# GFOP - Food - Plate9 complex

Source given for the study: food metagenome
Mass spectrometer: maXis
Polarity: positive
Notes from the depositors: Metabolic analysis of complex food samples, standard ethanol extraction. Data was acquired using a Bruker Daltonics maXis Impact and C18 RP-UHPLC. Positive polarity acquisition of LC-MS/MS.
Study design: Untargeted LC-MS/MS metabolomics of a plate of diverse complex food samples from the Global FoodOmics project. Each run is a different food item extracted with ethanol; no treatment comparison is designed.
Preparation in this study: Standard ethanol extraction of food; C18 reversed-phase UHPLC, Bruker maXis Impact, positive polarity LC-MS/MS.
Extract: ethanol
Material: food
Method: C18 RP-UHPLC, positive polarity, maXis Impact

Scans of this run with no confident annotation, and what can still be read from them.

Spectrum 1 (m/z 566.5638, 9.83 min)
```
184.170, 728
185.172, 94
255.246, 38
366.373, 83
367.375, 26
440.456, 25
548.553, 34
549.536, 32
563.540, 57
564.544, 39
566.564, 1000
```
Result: Likely formula C35H71N3O2 ([M+H]+, ion C35H72N3O2+).
Possible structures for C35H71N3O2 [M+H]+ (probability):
  CCCCCCCCCCCCCCCCCCCC(=O)NCCCCNCCCNC(=O)CCCCCCC (in silico), p=0.14
  not listed, p=0.86
Fragment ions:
  184.170 C11H22NO+
  366.373 C24H48NO+
  548.553 C35H70N3O+ (H2O lost)
  549.536 C35H69N2O2+ (NH3 lost)
  566.564 C35H72N3O2+ precursor

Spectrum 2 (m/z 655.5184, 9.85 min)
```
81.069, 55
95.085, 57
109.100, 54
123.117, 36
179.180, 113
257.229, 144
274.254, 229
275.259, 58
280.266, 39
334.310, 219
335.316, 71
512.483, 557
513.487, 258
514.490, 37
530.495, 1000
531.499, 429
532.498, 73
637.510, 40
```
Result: Fragments with one fitting formula: 109.100 C8H13+, 95.085 C7H11+, 81.069 C6H9+.

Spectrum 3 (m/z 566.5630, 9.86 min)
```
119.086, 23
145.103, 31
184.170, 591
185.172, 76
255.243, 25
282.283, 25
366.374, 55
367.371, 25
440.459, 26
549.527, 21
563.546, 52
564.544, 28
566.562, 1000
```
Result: Likely formula C35H71N3O2 ([M+H]+, ion C35H72N3O2+).
Possible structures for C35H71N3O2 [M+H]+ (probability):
  CCCCCCCCCCCCCCCCCCCC(=O)NCCCCNCCCNC(=O)CCCCCCC (in silico), p=0.14
  not listed, p=0.86
Fragment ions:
  184.170 C11H22NO+
  255.243 C15H31N2O+
  366.374 C24H48NO+
  566.562 C35H72N3O2+ precursor

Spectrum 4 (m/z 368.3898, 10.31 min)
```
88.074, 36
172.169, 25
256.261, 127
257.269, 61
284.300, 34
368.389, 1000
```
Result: Likely formula C24H49NO ([M+H]+, ion C24H50NO+).

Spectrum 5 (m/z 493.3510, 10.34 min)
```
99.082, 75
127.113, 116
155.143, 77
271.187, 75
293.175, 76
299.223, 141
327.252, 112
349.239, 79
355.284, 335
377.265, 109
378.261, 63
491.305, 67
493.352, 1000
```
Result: Likely formula C27H50O6 ([M+Na]+, ion C27H50NaO6+). Class: Glycerolipids. A better scan would help confirm this.
Fragment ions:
  155.143 C10H19O+
  271.187 C13H28NaO4+
  327.252 C19H35O4+
  355.284 C21H39O4+
  377.265 C21H38NaO4+
  493.352 C27H50NaO6+ precursor

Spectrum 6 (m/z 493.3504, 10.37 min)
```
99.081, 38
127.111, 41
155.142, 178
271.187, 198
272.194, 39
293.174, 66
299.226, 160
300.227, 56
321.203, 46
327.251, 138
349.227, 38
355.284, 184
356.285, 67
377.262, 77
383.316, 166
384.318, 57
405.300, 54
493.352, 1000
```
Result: Likely formula C27H50O6 ([M+Na]+, ion C27H50NaO6+).
Fragment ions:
  99.081 C6H11O+
  127.111 C8H15O+
  155.142 C10H19O+
  271.187 C13H28NaO4+
  321.203 C17H30NaO4+
  355.284 C21H39O4+
  383.316 C23H43O4+
  405.300 C25H41O4+ (C2H9NaO2 lost)
  493.352 C27H50NaO6+ precursor

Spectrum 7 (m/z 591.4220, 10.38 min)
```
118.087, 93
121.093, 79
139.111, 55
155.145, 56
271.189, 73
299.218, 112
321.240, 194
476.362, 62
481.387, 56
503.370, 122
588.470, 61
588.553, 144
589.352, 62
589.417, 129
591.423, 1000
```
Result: Likely formula C33H60O7 ([M+Na]+, ion C33H60NaO7+). A better scan would help confirm this.
Fragment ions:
  139.111 C9H15O+
  271.189 C15H27O4+
  299.218 C15H32NaO4+
  321.240 C18H34NaO3+

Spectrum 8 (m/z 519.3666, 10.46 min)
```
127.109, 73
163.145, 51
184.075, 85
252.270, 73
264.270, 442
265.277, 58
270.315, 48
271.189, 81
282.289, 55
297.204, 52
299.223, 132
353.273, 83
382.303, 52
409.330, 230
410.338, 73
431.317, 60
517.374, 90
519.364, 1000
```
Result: Tentative composition C29H52NaO6+. A better scan would help confirm this.

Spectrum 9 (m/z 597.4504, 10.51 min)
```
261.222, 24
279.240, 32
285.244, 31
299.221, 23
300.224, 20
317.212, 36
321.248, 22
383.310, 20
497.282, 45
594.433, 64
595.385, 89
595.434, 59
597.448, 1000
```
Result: Tentative composition C36H62NaO5+. Another ion of the same compound would help confirm this.

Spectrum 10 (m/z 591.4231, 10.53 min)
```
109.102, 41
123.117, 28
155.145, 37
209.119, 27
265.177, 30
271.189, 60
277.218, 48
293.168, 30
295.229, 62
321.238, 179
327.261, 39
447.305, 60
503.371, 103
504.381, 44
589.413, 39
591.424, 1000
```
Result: Tentative composition C33H60NaO7+.
Fragment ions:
  109.102 C8H13+
  123.117 C9H15+
  265.177 C14H26NaO3+
  271.189 C15H27O4+
  321.238 C18H34NaO3+
  504.381 C31H52O5+•
  591.424 C33H60NaO7+ precursor

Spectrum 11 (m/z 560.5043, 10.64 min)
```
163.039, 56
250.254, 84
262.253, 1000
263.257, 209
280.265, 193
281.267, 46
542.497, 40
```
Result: Ranked ion formulas (unconfirmed): C36H66NO3+, score 0.86. The first would be C36H65NO3 as [M+H]+. Under C36H66NO3+: main product ions: 262.253 C18H32N+, 163.039 C9H7O3+.

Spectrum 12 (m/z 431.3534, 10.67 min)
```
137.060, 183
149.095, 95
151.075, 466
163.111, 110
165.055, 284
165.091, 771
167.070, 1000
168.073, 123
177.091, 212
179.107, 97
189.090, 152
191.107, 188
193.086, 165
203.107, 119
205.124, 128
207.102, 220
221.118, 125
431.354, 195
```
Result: Likely formula C28H46O3 ([M+H]+, ion C28H47O3+).
Possible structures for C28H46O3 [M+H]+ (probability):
  CC1=C(C)C2=C(CCC(C)(CCCC(C)CCCC(C)CCCC(C)C)O2)C(=O)C1=O, p=0.11
  CC(=CCC1=C(O)C(C)=C(C)C(=O)C1=O)CCCC(C)CCCC(C)CCCC(C)C, p=0.06
  Cc1c(O)cc2c(c1C)OC(C)(CCCC(C)CCCC(C)CCCC(C)C)CC2=O, p=0.05
  Cc1c(O)cc2c(c1C=O)OC(C)(CCCC(C)CCCC(C)CCCC(C)C)CC2, p=0.03
  not listed, p=0.75
Fragment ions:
  137.060 C8H9O2+
  149.095 C10H13O+
  151.075 C9H11O2+
  163.111 C11H15O+
  165.055 C9H9O3+
  165.091 C10H13O2+
  167.070 C9H11O3+
  177.091 C11H13O2+
  179.107 C11H15O2+
  189.090 C12H13O2+
  193.086 C11H13O3+
  203.107 C13H15O2+
  207.102 C12H15O3+
  431.354 C28H47O3+ precursor

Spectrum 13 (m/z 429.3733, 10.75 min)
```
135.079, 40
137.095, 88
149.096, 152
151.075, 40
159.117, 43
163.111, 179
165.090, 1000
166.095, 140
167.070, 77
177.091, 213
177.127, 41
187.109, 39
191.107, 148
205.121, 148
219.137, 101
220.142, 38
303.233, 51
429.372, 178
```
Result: Likely formula C29H48O2 ([M+H]+, ion C29H49O2+).
Possible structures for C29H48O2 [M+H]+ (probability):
  C=C(C)CCCC(C)CCCC(C)CCCC1(C)CCc2c(C)c(O)c(C)c(C)c2O1, p=0.30
  C=C(C)C(CCC(C)CCCC(C)C)CCC1(C)CCc2c(C)c(O)c(C)c(C)c2O1, p=0.03
  not listed, p=0.67
Fragment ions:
  135.079 C9H11O+
  137.095 C9H13O+
  149.096 C10H13O+
  151.075 C9H11O2+
  159.117 C12H15+
  163.111 C11H15O+
  165.090 C10H13O2+
  177.091 C11H13O2+
  177.127 C12H17O+
  191.107 C12H15O2+
  205.121 C13H17O2+
  219.137 C14H19O2+
  429.372 C29H49O2+ precursor

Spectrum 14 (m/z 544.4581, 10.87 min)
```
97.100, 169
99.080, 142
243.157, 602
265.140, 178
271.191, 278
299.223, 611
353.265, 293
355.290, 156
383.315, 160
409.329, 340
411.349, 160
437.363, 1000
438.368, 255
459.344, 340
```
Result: Composition C31H62NO6+; not identified further.

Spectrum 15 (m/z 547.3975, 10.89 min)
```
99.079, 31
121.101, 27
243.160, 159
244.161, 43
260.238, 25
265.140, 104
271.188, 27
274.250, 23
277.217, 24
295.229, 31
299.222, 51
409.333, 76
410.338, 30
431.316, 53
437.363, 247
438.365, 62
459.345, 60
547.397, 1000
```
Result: Tentative composition C31H56NaO6+.
Fragment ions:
  99.079 C6H11O+
  121.101 C9H13+
  243.160 C13H23O4+
  265.140 C13H22NaO4+
  277.217 C18H29O2+
  299.222 C17H31O4+
  409.333 C25H45O4+
  437.363 C27H49O4+

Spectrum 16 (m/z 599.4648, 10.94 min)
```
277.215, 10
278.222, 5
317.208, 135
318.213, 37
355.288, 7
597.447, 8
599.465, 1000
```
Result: Tentative composition C38H63O5+. A better scan would help confirm this.

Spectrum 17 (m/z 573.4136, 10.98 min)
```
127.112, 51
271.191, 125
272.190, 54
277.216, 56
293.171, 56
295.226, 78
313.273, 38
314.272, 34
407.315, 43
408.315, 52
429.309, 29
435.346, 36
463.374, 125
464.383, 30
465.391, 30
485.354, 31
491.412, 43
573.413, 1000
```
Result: Tentative composition C33H58NaO6+.
Fragment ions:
  127.112 C8H15O+
  271.191 C15H27O4+
  277.216 C18H29O2+
  293.171 C15H26NaO4+
  295.226 C18H31O3+
  313.273 C19H37O3+
  407.315 C25H43O4+
  463.374 C27H52NaO4+
  573.413 C33H58NaO6+ precursor

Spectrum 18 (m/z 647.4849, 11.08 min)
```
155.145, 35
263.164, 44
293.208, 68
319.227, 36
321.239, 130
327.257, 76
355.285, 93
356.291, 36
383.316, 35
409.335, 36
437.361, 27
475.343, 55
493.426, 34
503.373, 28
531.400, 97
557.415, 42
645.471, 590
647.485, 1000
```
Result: Tentative composition C37H68NaO7+. A better scan would help confirm this.

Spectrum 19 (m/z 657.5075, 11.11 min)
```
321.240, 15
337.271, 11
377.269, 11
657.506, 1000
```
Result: Likely formula C39H70O6 ([M+Na]+, ion C39H70NaO6+).
Fragment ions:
  377.269 C23H37O4+
  657.506 C39H70NaO6+ precursor

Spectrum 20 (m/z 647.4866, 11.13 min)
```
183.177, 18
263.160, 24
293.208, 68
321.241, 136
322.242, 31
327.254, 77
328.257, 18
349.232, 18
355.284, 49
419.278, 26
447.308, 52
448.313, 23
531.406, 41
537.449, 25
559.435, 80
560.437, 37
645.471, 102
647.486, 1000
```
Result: Tentative composition C37H68NaO7+. A better scan would help confirm this.
Fragment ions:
  263.160 C14H24NaO3+
  293.208 C16H30NaO3+
  327.254 C19H35O4+
  355.284 C21H39O4+
  419.278 C23H40NaO5+
  447.308 C25H44NaO5+
  647.486 C37H68NaO7+ precursor

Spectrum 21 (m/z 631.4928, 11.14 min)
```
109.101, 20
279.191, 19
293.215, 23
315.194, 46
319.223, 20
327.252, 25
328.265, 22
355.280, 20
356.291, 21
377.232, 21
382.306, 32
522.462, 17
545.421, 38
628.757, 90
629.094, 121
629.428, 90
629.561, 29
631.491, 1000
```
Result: Tentative composition C37H68NaO6+. A better scan would help confirm this.

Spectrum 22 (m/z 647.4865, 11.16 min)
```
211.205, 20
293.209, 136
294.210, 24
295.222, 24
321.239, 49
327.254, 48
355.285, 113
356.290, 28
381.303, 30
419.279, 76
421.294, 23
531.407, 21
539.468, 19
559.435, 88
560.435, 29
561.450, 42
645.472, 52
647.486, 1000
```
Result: Tentative composition C37H68NaO7+.
Fragment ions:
  211.205 C14H27O+
  295.222 C16H32NaO3+
  321.239 C18H34NaO3+
  327.254 C19H35O4+
  355.285 C21H39O4+
  539.468 C33H63O5+
  647.486 C37H68NaO7+ precursor

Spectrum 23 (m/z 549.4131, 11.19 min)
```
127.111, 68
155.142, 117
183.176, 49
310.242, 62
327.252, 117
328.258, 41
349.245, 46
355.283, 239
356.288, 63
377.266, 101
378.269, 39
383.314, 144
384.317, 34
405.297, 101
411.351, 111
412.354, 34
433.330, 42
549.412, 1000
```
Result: Tentative composition C31H58NaO6+.
Fragment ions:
  127.111 C8H15O+
  155.142 C10H19O+
  327.252 C19H35O4+
  355.283 C21H39O4+
  377.266 C21H38NaO4+
  405.297 C23H42NaO4+
  433.330 C25H46NaO4+
  549.412 C31H58NaO6+ precursor

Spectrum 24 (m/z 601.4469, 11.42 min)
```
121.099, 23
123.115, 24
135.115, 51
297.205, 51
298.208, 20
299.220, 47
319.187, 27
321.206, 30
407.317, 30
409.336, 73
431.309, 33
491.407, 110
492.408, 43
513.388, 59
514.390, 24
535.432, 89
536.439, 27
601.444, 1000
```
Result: Tentative composition C35H62NaO6+.
Fragment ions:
  297.205 C17H29O4+
  319.187 C17H28NaO4+
  321.206 C19H29O4+
  407.317 C25H43O4+
  513.388 C31H54NaO4+ (C4H8O2 lost)
  601.444 C35H62NaO6+ precursor

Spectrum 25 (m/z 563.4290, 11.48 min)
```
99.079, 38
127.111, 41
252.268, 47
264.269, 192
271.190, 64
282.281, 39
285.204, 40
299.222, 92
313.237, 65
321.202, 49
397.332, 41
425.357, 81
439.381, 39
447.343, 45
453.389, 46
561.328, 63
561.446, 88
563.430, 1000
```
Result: Composition C32H60NaO6+; not identified further.
Fragment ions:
  127.111 C8H15O+
  271.190 C15H27O4+
  285.204 C14H30NaO4+
  299.222 C17H31O4+
  313.237 C18H33O4+
  321.202 C17H30NaO4+
  397.332 C24H45O4+
  425.357 C24H50NaO4+
  447.343 C26H48NaO4+
  453.389 C26H54NaO4+
  563.430 C32H60NaO6+ precursor
